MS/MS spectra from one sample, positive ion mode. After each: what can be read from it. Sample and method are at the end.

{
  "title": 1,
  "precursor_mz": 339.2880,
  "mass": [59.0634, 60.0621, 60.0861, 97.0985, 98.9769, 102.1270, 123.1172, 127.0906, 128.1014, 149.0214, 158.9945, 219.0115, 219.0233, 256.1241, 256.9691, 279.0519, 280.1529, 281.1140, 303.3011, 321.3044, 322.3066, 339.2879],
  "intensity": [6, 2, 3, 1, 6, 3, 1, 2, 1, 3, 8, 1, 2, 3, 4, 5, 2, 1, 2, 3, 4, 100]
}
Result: Small ions: 123.1172 C9H15+, 102.1270 C6H16N+. Observed at 3.4 min.

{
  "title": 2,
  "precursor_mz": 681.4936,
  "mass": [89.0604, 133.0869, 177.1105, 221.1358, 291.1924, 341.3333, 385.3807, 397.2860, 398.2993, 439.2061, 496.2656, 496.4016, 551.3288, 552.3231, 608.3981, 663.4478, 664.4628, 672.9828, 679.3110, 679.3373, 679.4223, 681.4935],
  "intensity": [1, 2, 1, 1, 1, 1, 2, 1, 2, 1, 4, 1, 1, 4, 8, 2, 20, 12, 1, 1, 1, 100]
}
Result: Mass differences fit NH3 to 664.4628. Small ions: 89.0604 C4H9O2+. Observed at 3.4 min.

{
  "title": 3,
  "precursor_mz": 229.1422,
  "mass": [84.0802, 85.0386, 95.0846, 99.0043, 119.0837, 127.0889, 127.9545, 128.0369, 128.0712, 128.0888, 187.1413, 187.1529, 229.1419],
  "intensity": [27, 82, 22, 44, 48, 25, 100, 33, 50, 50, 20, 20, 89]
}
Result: Small ions: 84.0802 C5H10N+. Observed at 3.5 min.

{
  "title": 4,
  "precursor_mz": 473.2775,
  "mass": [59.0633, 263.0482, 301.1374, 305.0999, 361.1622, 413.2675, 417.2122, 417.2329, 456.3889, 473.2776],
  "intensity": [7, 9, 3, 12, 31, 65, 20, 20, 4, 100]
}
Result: Best ion formula, uncertain: C28H42O4P+. This scan alone may not settle the call. Observed at 3.6 min.

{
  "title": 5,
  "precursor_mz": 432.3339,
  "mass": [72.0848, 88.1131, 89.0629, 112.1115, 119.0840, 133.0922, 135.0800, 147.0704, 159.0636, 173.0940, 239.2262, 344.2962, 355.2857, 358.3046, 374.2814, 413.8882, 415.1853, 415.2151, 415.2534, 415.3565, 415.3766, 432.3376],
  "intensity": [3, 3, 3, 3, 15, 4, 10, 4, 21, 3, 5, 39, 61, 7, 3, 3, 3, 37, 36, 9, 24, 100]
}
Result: Best ion formula, uncertain: C23H46NO6+. This spectrum alone may not be enough to confirm it. Observed at 3.8 min.

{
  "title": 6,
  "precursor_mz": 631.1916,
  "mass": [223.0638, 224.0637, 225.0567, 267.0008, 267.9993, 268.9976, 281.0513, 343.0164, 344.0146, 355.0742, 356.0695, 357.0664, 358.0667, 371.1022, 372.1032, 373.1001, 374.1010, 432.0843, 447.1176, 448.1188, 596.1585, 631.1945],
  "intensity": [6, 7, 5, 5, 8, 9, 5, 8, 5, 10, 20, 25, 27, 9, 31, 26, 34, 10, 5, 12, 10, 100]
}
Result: Tentative formulas, best first: C33H31N2O11+ 0.13. Observed at 3.9 min.

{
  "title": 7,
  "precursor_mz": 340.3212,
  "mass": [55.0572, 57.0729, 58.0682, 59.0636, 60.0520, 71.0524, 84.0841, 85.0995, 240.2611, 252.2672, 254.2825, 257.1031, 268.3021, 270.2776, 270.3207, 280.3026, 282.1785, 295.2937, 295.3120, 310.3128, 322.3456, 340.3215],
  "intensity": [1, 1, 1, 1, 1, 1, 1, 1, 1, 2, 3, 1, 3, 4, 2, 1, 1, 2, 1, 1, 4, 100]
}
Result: Best ion formula, uncertain: C21H42NO2+. Observed at 3.9 min.

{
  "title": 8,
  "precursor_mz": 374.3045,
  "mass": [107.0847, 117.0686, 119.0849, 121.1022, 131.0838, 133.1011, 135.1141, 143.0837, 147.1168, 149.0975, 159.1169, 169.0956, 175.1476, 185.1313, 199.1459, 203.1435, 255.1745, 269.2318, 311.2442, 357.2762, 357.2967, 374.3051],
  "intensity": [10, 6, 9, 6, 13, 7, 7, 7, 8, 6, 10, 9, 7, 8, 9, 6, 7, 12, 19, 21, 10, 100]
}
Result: Best ion formula, uncertain: C24H40NO2+. Estimated probability 0.69. Observed at 4.3 min.
Peak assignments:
- 107.0847 C8H11+
- 117.0686 C9H9+
- 119.0849 C9H11+
- 121.1022 C9H13+
- 133.1011 C10H13+
- 147.1168 C11H15+
- 159.1169 C12H15+
- 175.1476 C13H19+ loss of C11H21NO2
- 185.1313 C14H17+ loss of C10H23NO2
- 203.1435 C14H19O+ loss of C10H21NO
- 357.2762 C24H37O2+ loss of NH3
- 374.3051 C24H40NO2+ (precursor)

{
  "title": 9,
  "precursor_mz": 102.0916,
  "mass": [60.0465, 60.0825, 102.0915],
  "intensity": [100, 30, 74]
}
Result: Best ion formula, uncertain: C5H12NO+. Observed at 4.4 min.

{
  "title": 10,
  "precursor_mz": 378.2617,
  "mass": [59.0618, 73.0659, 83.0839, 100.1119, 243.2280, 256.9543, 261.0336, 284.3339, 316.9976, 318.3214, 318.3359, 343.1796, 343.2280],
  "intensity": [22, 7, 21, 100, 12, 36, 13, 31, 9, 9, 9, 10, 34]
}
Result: Small ions: 100.1119 C6H14N+, 73.0659 C4H9O+. Observed at 4.4 min.

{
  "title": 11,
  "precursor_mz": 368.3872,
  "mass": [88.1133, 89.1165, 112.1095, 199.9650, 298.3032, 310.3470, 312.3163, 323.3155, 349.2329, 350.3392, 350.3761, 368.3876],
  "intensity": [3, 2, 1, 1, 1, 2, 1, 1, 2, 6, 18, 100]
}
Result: Ion C24H50NO+, likely [M+H]+ of C24H49NO; structure open. Estimated probability 0.82. Observed at 4.5 min.
Peak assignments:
- 310.3470 C21H44N+ loss of C3H6O
- 350.3761 C24H48N+ loss of H2O
- 368.3876 C24H50NO+ (precursor)

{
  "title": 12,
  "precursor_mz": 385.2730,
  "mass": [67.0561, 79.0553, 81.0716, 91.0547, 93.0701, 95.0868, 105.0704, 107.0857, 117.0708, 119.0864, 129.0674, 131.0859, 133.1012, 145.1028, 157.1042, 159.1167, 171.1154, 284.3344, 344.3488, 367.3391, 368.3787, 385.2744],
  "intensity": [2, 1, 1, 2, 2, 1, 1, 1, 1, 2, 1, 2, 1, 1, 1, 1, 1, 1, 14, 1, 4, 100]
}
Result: Best ion formula, uncertain: C25H37O3+. This scan alone may not settle the call. Observed at 4.5 min.

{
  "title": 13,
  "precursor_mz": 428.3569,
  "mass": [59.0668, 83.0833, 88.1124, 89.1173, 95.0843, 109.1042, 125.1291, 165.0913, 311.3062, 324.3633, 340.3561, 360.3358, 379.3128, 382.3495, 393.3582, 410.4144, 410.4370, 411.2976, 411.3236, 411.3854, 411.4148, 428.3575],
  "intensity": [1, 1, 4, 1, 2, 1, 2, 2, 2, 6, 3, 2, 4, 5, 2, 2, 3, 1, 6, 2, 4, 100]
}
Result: Mass differences fit CH2O2 to 382.3495. Small ions: 88.1124 C5H14N+. Observed at 4.5 min.

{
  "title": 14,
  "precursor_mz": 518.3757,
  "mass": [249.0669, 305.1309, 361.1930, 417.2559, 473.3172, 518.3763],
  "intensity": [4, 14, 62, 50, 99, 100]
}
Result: Mass differences fit C2H7N to 473.3172. Tentative formulas, best first: C31H53NO3P+ 0.14. Observed at 4.6 min.

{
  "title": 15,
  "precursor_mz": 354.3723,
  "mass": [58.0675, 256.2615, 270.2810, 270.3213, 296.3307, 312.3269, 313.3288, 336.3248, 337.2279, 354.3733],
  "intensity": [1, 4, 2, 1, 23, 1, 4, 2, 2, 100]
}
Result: Best ion formula, uncertain: C23H48NO+. This scan alone may not settle the call. Estimated probability 0.89. Observed at 4.7 min.
Peak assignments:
- 256.2615 C16H34NO+ loss of C7H14
- 296.3307 C20H42N+ loss of C3H6O
- 312.3269 C20H42NO+ loss of C3H6
- 354.3733 C23H48NO+ (precursor)

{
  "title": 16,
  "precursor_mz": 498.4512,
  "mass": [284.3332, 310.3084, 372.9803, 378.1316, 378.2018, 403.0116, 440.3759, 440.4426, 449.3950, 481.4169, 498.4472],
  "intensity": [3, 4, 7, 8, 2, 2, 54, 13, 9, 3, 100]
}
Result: Best ion formula, uncertain: C30H60NO4+. Estimated probability 0.56. Observed at 4.8 min.
Peak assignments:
- 310.3084 C20H40NO+ loss of C10H20O3
- 440.3759 C26H50NO4+ loss of C4H10
- 440.4426 C28H58NO2+ loss of C2H2O2
- 449.3950 C29H53O3+ loss of CH7NO
- 498.4472 C30H60NO4+ (precursor)

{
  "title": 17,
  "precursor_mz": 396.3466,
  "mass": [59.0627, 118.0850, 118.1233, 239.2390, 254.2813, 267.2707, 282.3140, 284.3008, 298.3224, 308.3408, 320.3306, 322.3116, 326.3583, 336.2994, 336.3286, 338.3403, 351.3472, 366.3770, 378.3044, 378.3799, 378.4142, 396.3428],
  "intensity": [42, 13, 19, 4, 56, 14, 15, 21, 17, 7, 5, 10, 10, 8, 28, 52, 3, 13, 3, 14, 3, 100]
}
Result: The ion is C24H46NO3+. This scan alone may not settle the call. Observed at 5.1 min.

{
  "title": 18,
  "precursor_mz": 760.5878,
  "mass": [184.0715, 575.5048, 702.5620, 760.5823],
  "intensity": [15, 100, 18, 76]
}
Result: Best ion formula, uncertain: C42H83NO8P+. Estimated probability 0.82. Observed at 5.3 min.
Peak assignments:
- 184.0715 C9H12O4+•
- 575.5048 C37H67O4+ loss of C5H16NO4P
- 760.5823 C42H83NO8P+ (precursor)

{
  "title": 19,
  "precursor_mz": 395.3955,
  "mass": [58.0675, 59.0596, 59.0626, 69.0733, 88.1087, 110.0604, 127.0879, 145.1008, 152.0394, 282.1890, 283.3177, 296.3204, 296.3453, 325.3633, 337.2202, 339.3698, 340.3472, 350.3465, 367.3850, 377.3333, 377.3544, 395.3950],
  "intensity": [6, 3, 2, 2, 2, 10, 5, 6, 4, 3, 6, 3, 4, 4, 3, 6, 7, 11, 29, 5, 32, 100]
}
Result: Small ions: 145.1008 C11H13+, 59.0596 C2H7N2+. Observed at 5.3 min.

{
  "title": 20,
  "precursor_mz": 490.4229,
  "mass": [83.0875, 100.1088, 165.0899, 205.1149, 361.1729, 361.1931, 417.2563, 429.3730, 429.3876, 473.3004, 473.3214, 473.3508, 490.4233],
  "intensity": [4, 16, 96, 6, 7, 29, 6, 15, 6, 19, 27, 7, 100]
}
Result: Best ion formula, uncertain: C31H56NO3+. This scan alone may not settle the call. Estimated probability 0.87. Observed at 5.4 min.
Peak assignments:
- 165.0899 C10H13O2+
- 429.3730 C29H49O2+ loss of C2H7NO
- 490.4233 C31H56NO3+ (precursor)

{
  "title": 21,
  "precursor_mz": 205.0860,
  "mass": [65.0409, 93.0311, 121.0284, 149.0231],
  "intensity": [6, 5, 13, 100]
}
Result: Likely Monobutyl phthalate, CCCCOC(=O)c1ccccc1C(=O)O or a close isomer (C12H14O4, [M+H-H2O]+). Class: Benzene and substituted derivatives. Estimated probability 0.81. Observed at 5.4 min.
Possible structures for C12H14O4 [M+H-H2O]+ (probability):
- Monobutyl phthalate, CCCCOC(=O)c1ccccc1C(=O)O, p=38%
- not listed, p=62%
Peak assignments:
- 121.0284 C7H5O2+ loss of C5H8O
- 149.0231 C8H5O3+ loss of C4H8

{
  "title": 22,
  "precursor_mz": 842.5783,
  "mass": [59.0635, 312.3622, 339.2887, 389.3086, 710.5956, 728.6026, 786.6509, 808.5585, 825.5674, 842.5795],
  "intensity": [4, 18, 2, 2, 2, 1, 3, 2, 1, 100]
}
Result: Best ion formula, uncertain: C50H76N5O6+. Another ion of the same compound would help confirm this. Estimated probability 0.84. Observed at 5.7 min.
Peak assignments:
- 312.3622 C21H46N+
- 339.2887 C21H39O3+
- 710.5956 C48H76N3O+ loss of C2N2O5
- 842.5795 C50H76N5O6+ (precursor)

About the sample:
Source: Mus musculus
Material: dorsal root ganglia
Strain: C57BL/6
Time: 24 weeks of age
Treatment: high-fat diet
Study: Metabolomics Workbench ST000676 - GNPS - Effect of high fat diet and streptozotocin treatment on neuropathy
